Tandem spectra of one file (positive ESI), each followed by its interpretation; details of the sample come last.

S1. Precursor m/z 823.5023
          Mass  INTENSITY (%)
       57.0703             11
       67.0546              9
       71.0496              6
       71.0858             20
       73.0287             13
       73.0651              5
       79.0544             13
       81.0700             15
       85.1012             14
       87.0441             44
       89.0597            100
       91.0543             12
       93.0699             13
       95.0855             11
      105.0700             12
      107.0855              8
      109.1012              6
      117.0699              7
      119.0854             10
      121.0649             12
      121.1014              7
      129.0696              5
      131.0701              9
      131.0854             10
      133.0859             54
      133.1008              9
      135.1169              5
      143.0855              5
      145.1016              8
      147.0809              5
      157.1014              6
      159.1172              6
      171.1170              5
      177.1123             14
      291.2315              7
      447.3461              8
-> Ion C39H76NaO16+, likely [M+Na]+ of C39H76O16; structure open. This ion alone may not settle the call. (p = 0.81). It comes off at 6.9 min.
Peaks:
  m/z 291.2315 C19H31O2+
  m/z 177.1123 C8H17O4+
  m/z 171.1170 C13H15+
  m/z 159.1172 C12H15+
  m/z 157.1014 C12H13+
  m/z 147.0809 C10H11O+
  m/z 145.1016 C11H13+
  m/z 143.0855 C11H11+
  m/z 135.1169 C10H15+
  m/z 131.0854 C10H11+
  m/z 131.0701 C6H11O3+
  m/z 129.0696 C10H9+
  m/z 121.1014 C9H13+
  m/z 121.0649 C8H9O+
  m/z 119.0854 C9H11+
  m/z 117.0699 C9H9+
  m/z 109.1012 C8H13+
  m/z 107.0855 C8H11+
  m/z 105.0700 C8H9+
  m/z 95.0855 C7H11+
  m/z 93.0699 C7H9+
  m/z 91.0543 C7H7+
  m/z 89.0597 C4H9O2+
  m/z 87.0441 C4H7O2+
  m/z 85.1012 C6H13+
  m/z 81.0700 C6H9+
  m/z 79.0544 C6H7+
  m/z 73.0651 C4H9O+
  m/z 73.0287 C3H5O2+
  m/z 71.0858 C5H11+
  m/z 71.0496 C4H7O+
  m/z 67.0546 C5H7+
  m/z 57.0703 C4H9+

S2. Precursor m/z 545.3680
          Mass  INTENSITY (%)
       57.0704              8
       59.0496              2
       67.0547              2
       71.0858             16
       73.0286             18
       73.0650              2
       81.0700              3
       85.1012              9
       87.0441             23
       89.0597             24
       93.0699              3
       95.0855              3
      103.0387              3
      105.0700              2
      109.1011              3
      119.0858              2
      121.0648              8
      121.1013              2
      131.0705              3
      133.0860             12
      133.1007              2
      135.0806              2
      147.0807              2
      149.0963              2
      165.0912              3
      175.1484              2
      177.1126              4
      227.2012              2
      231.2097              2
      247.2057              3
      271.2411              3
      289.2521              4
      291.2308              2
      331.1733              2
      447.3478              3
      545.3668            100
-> Tentative formulas, best first: C29H53O9+, score 0.80. Top candidate: [M+H]+ of C29H52O9. If C29H53O9+: assigned ions: 447.3478 C28H47O4+, 291.2308 C19H31O2+, 289.2521 C20H33O+, 271.2411 C20H31+, 247.2057 C17H27O+, 231.2097 C17H27+, 227.2012 C14H27O2+, 177.1126 C8H17O4+, 175.1484 C13H19+, 165.0912 C10H13O2+, 149.0963 C10H13O+, 147.0807 C10H11O+, 135.0806 C9H11O+, 131.0705 C6H11O3+, 121.1013 C9H13+, 121.0648 C8H9O+, 119.0858 C9H11+, 109.1011 C8H13+, 105.0700 C8H9+, 103.0387 C4H7O3+, 95.0855 C7H11+, 93.0699 C7H9+, 89.0597 C4H9O2+, 87.0441 C4H7O2+, 85.1012 C6H13+, 81.0700 C6H9+, 73.0650 C4H9O+, 73.0286 C3H5O2+, 71.0858 C5H11+, 67.0547 C5H7+, 59.0496 C3H7O+, 57.0704 C4H9+. It comes off at 7.0 min.

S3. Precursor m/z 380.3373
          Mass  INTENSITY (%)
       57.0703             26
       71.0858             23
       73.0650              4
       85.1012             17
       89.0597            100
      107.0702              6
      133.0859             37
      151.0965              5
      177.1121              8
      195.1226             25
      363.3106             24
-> Likely 3,6,9,12-Tetraoxatetracosan-1-ol, CCCCCCCCCCCCOCCOCCOCCOCCO or a close isomer (C20H42O5, [M+NH4]+). (p = 0.80). It comes off at 7.0 min.
Candidates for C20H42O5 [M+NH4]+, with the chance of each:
  3,6,9,12-Tetraoxatetracosan-1-ol, CCCCCCCCCCCCOCCOCCOCCOCCO: 0.80
  2-[2-[2-[2-(5-methylundecoxy)ethoxy]ethoxy]ethoxy]ethanol, CCCCCCC(C)CCCCOCCOCCOCCOCCO: 0.05
  other: 0.15
Peaks:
  m/z 363.3106 C20H43O5+ (NH3 lost)
  m/z 195.1226 C8H19O5+
  m/z 151.0965 C6H15O4+
  m/z 107.0702 C4H11O3+
  m/z 85.1012 C6H13+
  m/z 71.0858 C5H11+
  m/z 57.0703 C4H9+

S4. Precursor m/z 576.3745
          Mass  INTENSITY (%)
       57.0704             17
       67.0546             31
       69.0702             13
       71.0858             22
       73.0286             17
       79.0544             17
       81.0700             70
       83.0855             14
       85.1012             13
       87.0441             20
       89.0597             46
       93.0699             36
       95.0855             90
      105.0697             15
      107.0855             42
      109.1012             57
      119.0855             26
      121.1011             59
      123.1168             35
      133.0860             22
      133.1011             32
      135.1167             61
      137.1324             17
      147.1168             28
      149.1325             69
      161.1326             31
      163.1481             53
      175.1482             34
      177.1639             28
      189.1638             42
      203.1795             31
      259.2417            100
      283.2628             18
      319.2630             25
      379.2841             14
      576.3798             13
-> Ion C29H54NO10+, likely [M+NH4]+ of C29H50O10; structure open. (p = 0.77). It comes off at 7.0 min.
Peaks:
  m/z 576.3798 C29H54NO10+ precursor
  m/z 379.2841 C23H39O4+
  m/z 319.2630 C21H35O2+
  m/z 283.2628 C18H35O2+
  m/z 259.2417 C19H31+
  m/z 203.1795 C15H23+
  m/z 189.1638 C14H21+
  m/z 177.1639 C13H21+
  m/z 175.1482 C13H19+
  m/z 163.1481 C12H19+
  m/z 161.1326 C12H17+
  m/z 149.1325 C11H17+
  m/z 147.1168 C11H15+
  m/z 137.1324 C10H17+
  m/z 135.1167 C10H15+
  m/z 123.1168 C9H15+
  m/z 121.1011 C9H13+
  m/z 119.0855 C9H11+
  m/z 109.1012 C8H13+
  m/z 107.0855 C8H11+
  m/z 105.0697 C8H9+
  m/z 95.0855 C7H11+
  m/z 93.0699 C7H9+
  m/z 89.0597 C4H9O2+
  m/z 87.0441 C4H7O2+
  m/z 85.1012 C6H13+
  m/z 83.0855 C6H11+
  m/z 81.0700 C6H9+
  m/z 79.0544 C6H7+
  m/z 73.0286 C3H5O2+
  m/z 71.0858 C5H11+
  m/z 69.0702 C5H9+
  m/z 67.0546 C5H7+
  m/z 57.0704 C4H9+

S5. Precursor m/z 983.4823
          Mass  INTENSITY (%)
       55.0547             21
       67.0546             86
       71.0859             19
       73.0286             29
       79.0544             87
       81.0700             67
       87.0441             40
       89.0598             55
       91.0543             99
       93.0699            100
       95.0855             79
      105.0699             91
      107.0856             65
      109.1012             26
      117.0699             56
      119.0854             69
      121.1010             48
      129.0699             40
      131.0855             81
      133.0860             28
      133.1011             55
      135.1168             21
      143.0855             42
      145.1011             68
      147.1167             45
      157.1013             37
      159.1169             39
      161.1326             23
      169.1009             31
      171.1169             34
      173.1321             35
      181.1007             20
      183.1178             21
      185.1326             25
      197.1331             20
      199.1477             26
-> By mass alone: 173.1321 C13H17+, 171.1169 C13H15+, 169.1009 C13H13+, 161.1326 C12H17+, 159.1169 C12H15+, 157.1013 C12H13+, 147.1167 C11H15+, 145.1011 C11H13+, 143.0855 C11H11+, 135.1168 C10H15+, 131.0855 C10H11+, 129.0699 C10H9+, 121.1010 C9H13+, 119.0854 C9H11+, 117.0699 C9H9+, 109.1012 C8H13+, 107.0856 C8H11+, 105.0699 C8H9+, 95.0855 C7H11+, 93.0699 C7H9+, 91.0543 C7H7+, 89.0598 C4H9O2+, 87.0441 C4H7O2+, 81.0700 C6H9+, 79.0544 C6H7+, 73.0286 C3H5O2+, 71.0859 C5H11+, 67.0546 C5H7+, 55.0547 C4H7+. Possible markers: 91.0543 (benzyl or tropylium), 89.0598 (polyethylene glycol unit). It comes off at 7.0 min.

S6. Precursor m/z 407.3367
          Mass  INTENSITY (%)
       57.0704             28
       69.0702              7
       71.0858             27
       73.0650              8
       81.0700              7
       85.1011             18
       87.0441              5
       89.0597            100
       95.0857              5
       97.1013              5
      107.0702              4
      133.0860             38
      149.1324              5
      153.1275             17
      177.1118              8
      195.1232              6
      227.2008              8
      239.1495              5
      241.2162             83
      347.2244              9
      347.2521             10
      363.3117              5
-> Likely Laureth-5, CCCCCCCCCCCCOCCOCCOCCOCCOCCO or a close isomer (C22H46O6, [M+H]+). (p = 0.81). It comes off at 7.0 min.
Candidates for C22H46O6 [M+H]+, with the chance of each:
  Laureth-5, CCCCCCCCCCCCOCCOCCOCCOCCOCCO: 0.81
  other: 0.19
Peaks:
  m/z 363.3117 C20H43O5+ (C2H4O lost)
  m/z 239.1495 C10H23O6+
  m/z 195.1232 C8H19O5+
  m/z 153.1275 C10H17O+
  m/z 149.1324 C11H17+
  m/z 107.0702 C4H11O3+
  m/z 97.1013 C7H13+
  m/z 95.0857 C7H11+
  m/z 87.0441 C4H7O2+
  m/z 85.1011 C6H13+
  m/z 81.0700 C6H9+
  m/z 73.0650 C4H9O+
  m/z 71.0858 C5H11+
  m/z 69.0702 C5H9+
  m/z 57.0704 C4H9+

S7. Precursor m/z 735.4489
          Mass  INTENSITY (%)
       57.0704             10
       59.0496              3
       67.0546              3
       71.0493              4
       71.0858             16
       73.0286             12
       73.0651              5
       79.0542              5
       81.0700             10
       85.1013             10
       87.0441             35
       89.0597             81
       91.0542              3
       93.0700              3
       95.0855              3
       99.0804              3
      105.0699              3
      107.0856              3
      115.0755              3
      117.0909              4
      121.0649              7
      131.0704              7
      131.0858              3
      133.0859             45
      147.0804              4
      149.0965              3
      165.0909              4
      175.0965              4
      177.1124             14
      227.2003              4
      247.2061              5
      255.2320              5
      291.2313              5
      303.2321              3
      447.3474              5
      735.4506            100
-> Tentative composition C35H68NaO14+. This ion alone may not settle the call. (p = 0.73). It comes off at 7.0 min.
Peaks:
  m/z 735.4506 C35H68NaO14+ precursor
  m/z 291.2313 C19H31O2+
  m/z 255.2320 C16H31O2+
  m/z 247.2061 C17H27O+
  m/z 227.2003 C14H27O2+
  m/z 177.1124 C8H17O4+
  m/z 175.0965 C8H15O4+
  m/z 165.0909 C10H13O2+
  m/z 147.0804 C10H11O+
  m/z 131.0704 C6H11O3+
  m/z 121.0649 C8H9O+
  m/z 117.0909 C6H13O2+
  m/z 91.0542 C7H7+
  m/z 89.0597 C4H9O2+
  m/z 87.0441 C4H7O2+
  m/z 85.1013 C6H13+
  m/z 81.0700 C6H9+
  m/z 79.0542 C6H7+
  m/z 73.0651 C4H9O+
  m/z 73.0286 C3H5O2+
  m/z 71.0858 C5H11+
  m/z 71.0493 C4H7O+
  m/z 59.0496 C3H7O+
  m/z 57.0704 C4H9+

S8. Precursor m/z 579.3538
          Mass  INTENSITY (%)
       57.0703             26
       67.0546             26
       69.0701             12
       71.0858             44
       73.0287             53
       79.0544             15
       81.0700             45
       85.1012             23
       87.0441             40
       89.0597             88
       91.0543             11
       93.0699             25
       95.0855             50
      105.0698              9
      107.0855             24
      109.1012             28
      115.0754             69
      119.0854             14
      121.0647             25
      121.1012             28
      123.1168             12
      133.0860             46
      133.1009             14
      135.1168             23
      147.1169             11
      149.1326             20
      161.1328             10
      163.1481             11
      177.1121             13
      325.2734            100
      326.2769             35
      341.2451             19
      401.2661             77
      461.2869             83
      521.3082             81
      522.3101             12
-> By mass alone: 163.1481 C12H19+, 161.1328 C12H17+, 149.1326 C11H17+, 147.1169 C11H15+, 135.1168 C10H15+, 123.1168 C9H15+, 121.1012 C9H13+, 121.0647 C8H9O+, 119.0854 C9H11+, 115.0754 C6H11O2+, 109.1012 C8H13+, 107.0855 C8H11+, 105.0698 C8H9+, 95.0855 C7H11+, 93.0699 C7H9+, 91.0543 C7H7+, 89.0597 C4H9O2+, 87.0441 C4H7O2+, 85.1012 C6H13+, 81.0700 C6H9+, 79.0544 C6H7+, 73.0287 C3H5O2+, 71.0858 C5H11+, 69.0701 C5H9+, 67.0546 C5H7+, 57.0703 C4H9+. Possible markers: 89.0597 (polyethylene glycol unit). It comes off at 7.0 min.

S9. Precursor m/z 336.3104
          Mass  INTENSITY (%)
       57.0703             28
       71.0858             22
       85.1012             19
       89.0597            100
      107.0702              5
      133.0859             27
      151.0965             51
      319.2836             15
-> Likely Triethylene Glycol Monododecyl Ether, CCCCCCCCCCCCOCCOCCOCCO or a close isomer (C18H38O4, [M+NH4]+). (p = 0.71). It comes off at 7.0 min.
Candidates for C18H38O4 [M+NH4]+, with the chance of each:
  Triethylene Glycol Monododecyl Ether, CCCCCCCCCCCCOCCOCCOCCO: 0.71
  2-[2-[2-(10-methylundecoxy)ethoxy]ethoxy]ethanol, CC(C)CCCCCCCCCOCCOCCOCCO: 0.06
  2-[2-[2-(3-methylundecoxy)ethoxy]ethoxy]ethanol, CCCCCCCCC(C)CCOCCOCCOCCO: 0.05
  2-[2-[2-(9-methylundecoxy)ethoxy]ethoxy]ethanol, CCC(C)CCCCCCCCOCCOCCOCCO: 0.04
  2-[2-[2-(5-methylundecoxy)ethoxy]ethoxy]ethanol, CCCCCCC(C)CCCCOCCOCCOCCO: 0.03
  other: 0.11
Peaks:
  m/z 319.2836 C18H39O4+ (NH3 lost)
  m/z 151.0965 C6H15O4+
  m/z 107.0702 C4H11O3+
  m/z 85.1012 C6H13+
  m/z 71.0858 C5H11+
  m/z 57.0703 C4H9+

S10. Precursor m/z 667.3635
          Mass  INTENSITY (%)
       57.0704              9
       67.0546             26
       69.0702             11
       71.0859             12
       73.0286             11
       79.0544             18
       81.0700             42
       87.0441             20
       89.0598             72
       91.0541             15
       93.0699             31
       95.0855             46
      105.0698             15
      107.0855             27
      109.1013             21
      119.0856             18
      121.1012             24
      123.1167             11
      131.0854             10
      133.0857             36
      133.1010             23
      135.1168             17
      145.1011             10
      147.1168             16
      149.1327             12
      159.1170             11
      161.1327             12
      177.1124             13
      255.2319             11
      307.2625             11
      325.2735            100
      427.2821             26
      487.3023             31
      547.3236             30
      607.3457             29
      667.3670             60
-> Tentative formulas, best first: C30H55N2O14+, score 0.16. Neutral losses: C6H12O6 to 487.3023. By mass alone: 161.1327 C12H17+, 159.1170 C12H15+, 149.1327 C11H17+, 147.1168 C11H15+, 145.1011 C11H13+, 135.1168 C10H15+, 131.0854 C10H11+, 123.1167 C9H15+, 121.1012 C9H13+, 119.0856 C9H11+, 109.1013 C8H13+, 107.0855 C8H11+, 105.0698 C8H9+, 95.0855 C7H11+, 93.0699 C7H9+, 91.0541 C7H7+, 89.0598 C4H9O2+, 87.0441 C4H7O2+, 81.0700 C6H9+, 79.0544 C6H7+, 73.0286 C3H5O2+, 71.0859 C5H11+, 69.0702 C5H9+, 67.0546 C5H7+, 57.0704 C4H9+. Possible markers: 91.0541 (benzyl or tropylium), 89.0598 (polyethylene glycol unit). It comes off at 7.0 min.

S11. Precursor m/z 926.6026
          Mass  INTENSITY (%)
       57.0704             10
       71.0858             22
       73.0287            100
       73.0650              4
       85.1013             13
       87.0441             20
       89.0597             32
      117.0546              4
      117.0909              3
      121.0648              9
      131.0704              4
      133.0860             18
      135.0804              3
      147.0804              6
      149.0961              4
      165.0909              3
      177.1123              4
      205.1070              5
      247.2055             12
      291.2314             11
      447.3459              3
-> By mass alone: 121.0648 C8H9O+, 89.0597 C4H9O2+, 87.0441 C4H7O2+, 85.1013 C6H13+, 73.0287 C3H5O2+, 71.0858 C5H11+, 57.0704 C4H9+. Possible markers: 89.0597 (polyethylene glycol unit). It comes off at 7.0 min.

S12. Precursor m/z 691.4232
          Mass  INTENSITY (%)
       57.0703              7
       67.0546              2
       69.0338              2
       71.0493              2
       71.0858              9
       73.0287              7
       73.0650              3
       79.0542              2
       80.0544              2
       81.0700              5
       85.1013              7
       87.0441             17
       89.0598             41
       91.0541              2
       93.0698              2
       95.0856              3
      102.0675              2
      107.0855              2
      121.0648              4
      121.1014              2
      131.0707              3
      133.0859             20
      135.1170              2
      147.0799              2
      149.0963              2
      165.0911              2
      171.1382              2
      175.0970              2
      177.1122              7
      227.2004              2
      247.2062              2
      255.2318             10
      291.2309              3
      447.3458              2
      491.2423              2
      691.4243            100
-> Ion C33H64NaO13+, likely [M+Na]+ of C33H64O13; structure open. Likely class: Carboxylic acids and derivatives. This ion alone may not settle the call. (p = 0.86). It comes off at 7.0 min.
Peaks:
  m/z 691.4243 C33H64NaO13+ precursor
  m/z 447.3458 C26H48NaO4+
  m/z 255.2318 C16H31O2+
  m/z 247.2062 C17H27O+
  m/z 227.2004 C14H27O2+
  m/z 177.1122 C8H17O4+
  m/z 175.0970 C8H15O4+
  m/z 171.1382 C10H19O2+
  m/z 165.0911 C10H13O2+
  m/z 149.0963 C10H13O+
  m/z 147.0799 C10H11O+
  m/z 135.1170 C10H15+
  m/z 131.0707 C6H11O3+
  m/z 121.1014 C9H13+
  m/z 121.0648 C8H9O+
  m/z 107.0855 C8H11+
  m/z 95.0856 C7H11+
  m/z 93.0698 C7H9+
  m/z 91.0541 C7H7+
  m/z 89.0598 C4H9O2+
  m/z 87.0441 C4H7O2+
  m/z 85.1013 C6H13+
  m/z 81.0700 C6H9+
  m/z 79.0542 C6H7+
  m/z 73.0650 C4H9O+
  m/z 73.0287 C3H5O2+
  m/z 71.0858 C5H11+
  m/z 71.0493 C4H7O+
  m/z 69.0338 C4H5O+
  m/z 67.0546 C5H7+
  m/z 57.0703 C4H9+

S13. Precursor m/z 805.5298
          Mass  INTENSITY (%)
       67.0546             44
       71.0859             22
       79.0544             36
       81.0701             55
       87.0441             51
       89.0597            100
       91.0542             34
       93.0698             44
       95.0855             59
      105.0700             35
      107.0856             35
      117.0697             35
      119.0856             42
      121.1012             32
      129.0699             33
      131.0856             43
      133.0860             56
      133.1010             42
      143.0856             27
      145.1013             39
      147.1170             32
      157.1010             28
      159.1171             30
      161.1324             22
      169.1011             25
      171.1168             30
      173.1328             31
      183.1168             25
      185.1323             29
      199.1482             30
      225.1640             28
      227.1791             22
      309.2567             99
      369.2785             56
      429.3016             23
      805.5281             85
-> By mass alone: 173.1328 C13H17+, 171.1168 C13H15+, 169.1011 C13H13+, 161.1324 C12H17+, 159.1171 C12H15+, 157.1010 C12H13+, 147.1170 C11H15+, 145.1013 C11H13+, 143.0856 C11H11+, 131.0856 C10H11+, 129.0699 C10H9+, 121.1012 C9H13+, 119.0856 C9H11+, 117.0697 C9H9+, 107.0856 C8H11+, 105.0700 C8H9+, 95.0855 C7H11+, 93.0698 C7H9+, 91.0542 C7H7+, 89.0597 C4H9O2+, 87.0441 C4H7O2+, 81.0701 C6H9+, 79.0544 C6H7+, 71.0859 C5H11+, 67.0546 C5H7+. Possible markers: 91.0542 (benzyl or tropylium), 89.0597 (polyethylene glycol unit). It comes off at 7.0 min.

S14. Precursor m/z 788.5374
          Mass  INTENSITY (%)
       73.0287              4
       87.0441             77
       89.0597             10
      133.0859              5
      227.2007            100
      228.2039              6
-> Tentatively CCCCCCCCCCCC(=O)OCCOCCOCCOCCOCCOCCOCCOCCOCCOCCOCCOCCOC(C)=O or a related isomer (C38H74O15, [M+NH4]+). (p = 0.52). It comes off at 7.0 min.
Candidates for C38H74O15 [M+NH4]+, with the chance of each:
  CCCCCCCCCCCC(=O)OCCOCCOCCOCCOCCOCCOCCOCCOCCOCCOCCOCCOC(C)=O: 0.42
  CCCCCCCCCCCC(=O)OCCOCCOCCOCCOCCOCCOCCOCCOCCOCCOCCOCCC(=O)OC: 0.03
  other: 0.55
Peaks:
  m/z 227.2007 C14H27O2+
  m/z 89.0597 C4H9O2+
  m/z 87.0441 C4H7O2+

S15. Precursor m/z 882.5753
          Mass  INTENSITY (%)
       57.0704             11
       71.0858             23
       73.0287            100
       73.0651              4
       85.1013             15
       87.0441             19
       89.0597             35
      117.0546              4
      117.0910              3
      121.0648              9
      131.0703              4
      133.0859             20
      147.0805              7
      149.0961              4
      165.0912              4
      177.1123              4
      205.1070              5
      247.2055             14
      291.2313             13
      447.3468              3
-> Tentative composition C44H84NO16+. The call may need more than this one scan. (p = 0.55). It comes off at 7.0 min.
Peaks:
  m/z 291.2313 C19H31O2+
  m/z 247.2055 C17H27O+
  m/z 205.1070 C9H17O5+
  m/z 177.1123 C8H17O4+
  m/z 149.0961 C10H13O+
  m/z 147.0805 C10H11O+
  m/z 131.0703 C6H11O3+
  m/z 121.0648 C8H9O+
  m/z 89.0597 C4H9O2+
  m/z 87.0441 C4H7O2+
  m/z 85.1013 C6H13+
  m/z 73.0651 C4H9O+
  m/z 73.0287 C3H5O2+
  m/z 71.0858 C5H11+
  m/z 57.0704 C4H9+

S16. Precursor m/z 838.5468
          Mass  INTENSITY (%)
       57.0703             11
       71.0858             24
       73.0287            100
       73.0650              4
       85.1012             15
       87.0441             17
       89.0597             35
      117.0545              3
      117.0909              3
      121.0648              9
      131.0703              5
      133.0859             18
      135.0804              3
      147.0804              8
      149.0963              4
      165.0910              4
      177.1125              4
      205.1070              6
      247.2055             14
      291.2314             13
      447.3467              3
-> Ion C42H80NO15+, likely [M+NH4]+ of C42H76O15; structure open. A better scan would help confirm this. (p = 0.70). It comes off at 7.0 min.
Candidates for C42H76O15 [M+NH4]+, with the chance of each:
  CCCCCCCCCc1ccc(OCCOCCOCCOCCOCCOCCOCCOCCOCCOCCOCCOCCOCCC(=O)O)cc1: 0.22
  CCCCCCCCCc1ccc(OCCOCCOCCOCCOCCOCCOCCOCCOCCOCCOCCOCCOCC(=O)OC)cc1: 0.03
  other: 0.75
Peaks:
  m/z 291.2314 C19H31O2+
  m/z 247.2055 C17H27O+
  m/z 205.1070 C9H17O5+
  m/z 165.0910 C10H13O2+
  m/z 147.0804 C10H11O+
  m/z 131.0703 C6H11O3+
  m/z 121.0648 C8H9O+
  m/z 89.0597 C4H9O2+
  m/z 87.0441 C4H7O2+
  m/z 85.1012 C6H13+
  m/z 73.0650 C4H9O+
  m/z 73.0287 C3H5O2+
  m/z 71.0858 C5H11+
  m/z 57.0703 C4H9+

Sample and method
Organism: Homo sapiens
Instrument: Q Exactive
Study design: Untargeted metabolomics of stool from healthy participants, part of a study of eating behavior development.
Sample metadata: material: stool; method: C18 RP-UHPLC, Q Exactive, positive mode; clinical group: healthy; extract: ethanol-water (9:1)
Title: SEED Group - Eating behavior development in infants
Tags: Metabolomics
Repository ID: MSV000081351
